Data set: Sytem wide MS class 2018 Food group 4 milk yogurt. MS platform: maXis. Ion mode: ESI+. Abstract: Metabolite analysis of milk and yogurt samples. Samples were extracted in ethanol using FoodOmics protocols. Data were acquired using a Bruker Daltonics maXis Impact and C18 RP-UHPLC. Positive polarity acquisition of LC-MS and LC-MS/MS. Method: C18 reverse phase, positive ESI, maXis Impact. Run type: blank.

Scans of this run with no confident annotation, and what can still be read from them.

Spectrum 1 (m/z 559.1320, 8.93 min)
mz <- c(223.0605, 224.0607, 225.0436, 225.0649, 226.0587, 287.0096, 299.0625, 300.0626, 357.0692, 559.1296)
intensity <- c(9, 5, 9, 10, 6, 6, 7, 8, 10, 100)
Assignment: Likely siloxane background ion. This scan alone may not settle the call. Confidence 0.93.

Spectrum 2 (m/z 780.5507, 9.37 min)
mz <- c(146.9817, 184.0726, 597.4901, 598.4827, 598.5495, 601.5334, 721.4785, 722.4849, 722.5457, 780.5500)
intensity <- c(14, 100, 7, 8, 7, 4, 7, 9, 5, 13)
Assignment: Ion formula probably C42H80NNaO8P+. Confidence 0.62.
Peak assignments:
  146.9817: C2H5NaO4P+
  597.4901: C39H65O4+
  721.4785: C39H71NaO8P+ (C3H9N lost)
  780.5500: C42H80NNaO8P+ (precursor)

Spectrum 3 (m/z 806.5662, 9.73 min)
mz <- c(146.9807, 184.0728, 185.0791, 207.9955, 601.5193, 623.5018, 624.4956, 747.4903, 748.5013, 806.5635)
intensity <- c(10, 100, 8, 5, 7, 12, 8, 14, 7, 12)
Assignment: C46H81NO8P+; most likely C46H80NO8P as [M+H]+. No structure assigned. Confidence 0.88.
Peak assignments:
  601.5193: C39H69O4+
  624.4956: C33H71NO7P+
  806.5635: C46H81NO8P+ (precursor)

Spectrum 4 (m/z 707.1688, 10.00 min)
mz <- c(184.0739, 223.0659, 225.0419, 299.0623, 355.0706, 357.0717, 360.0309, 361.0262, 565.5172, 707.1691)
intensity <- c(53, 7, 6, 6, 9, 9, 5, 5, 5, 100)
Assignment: Likely siloxane background ion. This scan alone may not settle the call. Confidence 0.93.

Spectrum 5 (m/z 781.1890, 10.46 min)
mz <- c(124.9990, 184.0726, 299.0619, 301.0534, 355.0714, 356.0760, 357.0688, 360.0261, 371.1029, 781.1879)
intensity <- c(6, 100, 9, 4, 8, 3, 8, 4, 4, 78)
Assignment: Likely siloxane background ion. This scan alone may not settle the call. Confidence 0.93.

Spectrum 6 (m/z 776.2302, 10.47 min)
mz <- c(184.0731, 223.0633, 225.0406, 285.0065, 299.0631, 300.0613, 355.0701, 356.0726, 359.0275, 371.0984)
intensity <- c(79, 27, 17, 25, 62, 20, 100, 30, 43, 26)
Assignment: Likely siloxane background ion. Confidence 0.95.

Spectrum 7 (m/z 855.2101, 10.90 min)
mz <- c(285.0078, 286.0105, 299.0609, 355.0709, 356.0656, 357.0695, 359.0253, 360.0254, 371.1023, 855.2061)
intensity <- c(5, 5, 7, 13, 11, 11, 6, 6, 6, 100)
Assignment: Likely siloxane background ion. Confidence 0.95.

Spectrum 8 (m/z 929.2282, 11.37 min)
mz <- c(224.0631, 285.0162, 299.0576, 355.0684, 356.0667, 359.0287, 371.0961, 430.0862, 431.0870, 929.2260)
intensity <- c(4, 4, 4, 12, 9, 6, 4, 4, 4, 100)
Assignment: Likely siloxane background ion. Confidence 0.95.

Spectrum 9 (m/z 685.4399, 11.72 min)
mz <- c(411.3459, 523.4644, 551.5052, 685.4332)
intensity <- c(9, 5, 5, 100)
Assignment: Ion formula probably C42H63NaO4P+. Another ion of the same compound would help confirm this.

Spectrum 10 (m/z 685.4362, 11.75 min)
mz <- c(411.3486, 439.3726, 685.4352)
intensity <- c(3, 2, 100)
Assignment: The ion is C42H63NaO4P+. Another ion of the same compound would help confirm this.

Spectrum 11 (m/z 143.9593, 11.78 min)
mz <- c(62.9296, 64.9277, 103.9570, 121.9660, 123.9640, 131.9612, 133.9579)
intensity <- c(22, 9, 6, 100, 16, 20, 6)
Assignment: Likely inorganic or metal-containing ion. Confidence 0.80.

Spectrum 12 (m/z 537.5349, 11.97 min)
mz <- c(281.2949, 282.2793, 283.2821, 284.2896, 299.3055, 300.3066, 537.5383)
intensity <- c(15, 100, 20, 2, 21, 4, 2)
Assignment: [M+H]+ of C34H68N2O2; a weak lead is N-[2-(hexadecanoylamino)ethyl]hexadecanamide, CCCCCCCCCCCCCCCC(=O)NCCNC(=O)CCCCCCCCCCCCCCC or something close to it. Confidence 0.68.
Peak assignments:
  281.2949: C18H37N2+
  282.2793: C18H36NO+
  299.3055: C18H39N2O+
  537.5383: C34H69N2O2+ (precursor)
Possible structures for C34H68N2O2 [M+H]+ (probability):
  N-[2-(hexadecanoylamino)ethyl]hexadecanamide, CCCCCCCCCCCCCCCC(=O)NCCNC(=O)CCCCCCCCCCCCCCC, p=68%
  none of these, p=32%

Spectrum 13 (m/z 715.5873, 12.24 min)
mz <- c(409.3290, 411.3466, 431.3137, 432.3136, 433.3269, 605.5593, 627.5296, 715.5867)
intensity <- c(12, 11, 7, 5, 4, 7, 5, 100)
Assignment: C43H80NaO6+; most likely C43H80O6 as [M+Na]+. No structure assigned. Confidence 0.98.
Peak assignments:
  409.3290: C23H46NaO4+
  431.3137: C25H44NaO4+
  433.3269: C25H46NaO4+
  627.5296: C39H72NaO4+ (C4H8O2 lost)
  715.5867: C43H80NaO6+ (precursor)

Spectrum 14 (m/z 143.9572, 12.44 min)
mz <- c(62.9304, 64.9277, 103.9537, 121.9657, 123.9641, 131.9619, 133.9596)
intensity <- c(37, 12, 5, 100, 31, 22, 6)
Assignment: Likely inorganic or metal-containing ion. Confidence 0.80.

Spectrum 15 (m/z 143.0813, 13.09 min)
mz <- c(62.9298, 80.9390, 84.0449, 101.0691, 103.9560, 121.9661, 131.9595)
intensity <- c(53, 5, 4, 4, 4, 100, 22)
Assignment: Ion formula probably C6H11N2O2+. Some main peaks are unassigned, so the spectrum may be mixed.
